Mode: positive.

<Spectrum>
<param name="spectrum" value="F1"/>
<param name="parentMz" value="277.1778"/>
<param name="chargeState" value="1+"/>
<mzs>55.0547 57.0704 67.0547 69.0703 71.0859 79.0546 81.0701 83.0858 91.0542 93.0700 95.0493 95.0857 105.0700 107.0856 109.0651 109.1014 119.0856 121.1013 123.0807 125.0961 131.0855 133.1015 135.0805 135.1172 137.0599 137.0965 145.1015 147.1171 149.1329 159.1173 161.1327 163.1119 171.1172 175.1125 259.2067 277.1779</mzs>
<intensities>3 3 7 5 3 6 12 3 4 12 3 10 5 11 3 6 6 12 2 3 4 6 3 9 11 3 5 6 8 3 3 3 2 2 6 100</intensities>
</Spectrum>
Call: Ranked ion formulas (unconfirmed): C15H26NaO3+ (score 0.10, explains 96%). By mass alone: 149.1329 C11H17+, 137.0965 C9H13O+, 135.1172 C10H15+, 125.0961 C8H13O+, 123.0807 C8H11O+, 121.1013 C9H13+, 109.1014 C8H13+, 109.0651 C7H9O+, 107.0856 C8H11+, 95.0857 C7H11+, 95.0493 C6H7O+, 93.0700 C7H9+, 91.0542 C7H7+, 83.0858 C6H11+, 81.0701 C6H9+, 79.0546 C6H7+, 71.0859 C5H11+, 69.0703 C5H9+, 67.0547 C5H7+, 57.0704 C4H9+, 55.0547 C4H7+. Retention time: 5.0 min.

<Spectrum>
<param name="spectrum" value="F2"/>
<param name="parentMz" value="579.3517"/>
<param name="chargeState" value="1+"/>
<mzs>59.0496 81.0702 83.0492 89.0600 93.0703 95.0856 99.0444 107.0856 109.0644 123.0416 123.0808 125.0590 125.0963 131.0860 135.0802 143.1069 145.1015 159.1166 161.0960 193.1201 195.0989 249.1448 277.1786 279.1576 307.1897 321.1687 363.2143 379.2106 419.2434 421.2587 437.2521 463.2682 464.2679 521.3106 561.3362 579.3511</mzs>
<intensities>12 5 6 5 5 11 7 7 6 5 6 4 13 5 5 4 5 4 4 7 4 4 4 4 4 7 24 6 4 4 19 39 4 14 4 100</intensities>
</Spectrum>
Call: Ranked ion formulas (unconfirmed): C30H52NaO9+ (score 0.09, explains 100%). By mass alone: 159.1166 C12H15+, 145.1015 C11H13+, 143.1069 C8H15O2+, 131.0860 C10H11+, 125.0963 C8H13O+, 123.0808 C8H11O+, 107.0856 C8H11+, 99.0444 C5H7O2+, 95.0856 C7H11+, 93.0703 C7H9+, 89.0600 C4H9O2+, 83.0492 C5H7O+, 81.0702 C6H9+, 59.0496 C3H7O+. Retention time: 5.0 min.

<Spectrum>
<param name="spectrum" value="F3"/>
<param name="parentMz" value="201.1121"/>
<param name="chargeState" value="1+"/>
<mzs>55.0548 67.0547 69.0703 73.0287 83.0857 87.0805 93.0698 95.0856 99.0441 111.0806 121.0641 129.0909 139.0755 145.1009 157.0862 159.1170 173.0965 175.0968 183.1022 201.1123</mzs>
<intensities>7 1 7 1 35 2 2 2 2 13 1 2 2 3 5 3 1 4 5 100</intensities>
<annotation>"C4H7+" "" "C5H9+" "" "C6H11+" "C5H11O+" "C7H9+" "C7H11+" "C5H7O2+" "C7H11O+ loss of C3H6O3" "" "C7H13O2+ loss of C3H4O2" "C8H11O2+ loss of C2H6O2" "" "C8H13O3+ loss of C2H4O" "" "" "C8H15O4+ loss of C2H2" "C10H15O3+ loss of H2O" "C10H17O4+ precursor"</annotation>
</Spectrum>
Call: [M+H-H2O]+ of C10H18O5; best candidate, uncertain: 8-(2-hydroxyethoxy)-8-oxooctanoic acid, O=C(O)CCCCCCC(=O)OCCO. (p = 0.55). Retention time: 5.0 min.
Chance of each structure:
- 8-(2-hydroxyethoxy)-8-oxooctanoic acid, O=C(O)CCCCCCC(=O)OCCO as [M+H-H2O]+ (0.55)
- 1,4-dioxacyclododecane-5,12-dione, O=C1CCCCCCC(=O)OCCO1 as [M+H]+ (0.06)
- other (0.39)

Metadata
Sample origin: Homo sapiens
Instrument: Q Exactive
Extract: 100% water
Material: feces
Method: C18 RP-UHPLC Q Exactive positive
Swab type: S3
Study: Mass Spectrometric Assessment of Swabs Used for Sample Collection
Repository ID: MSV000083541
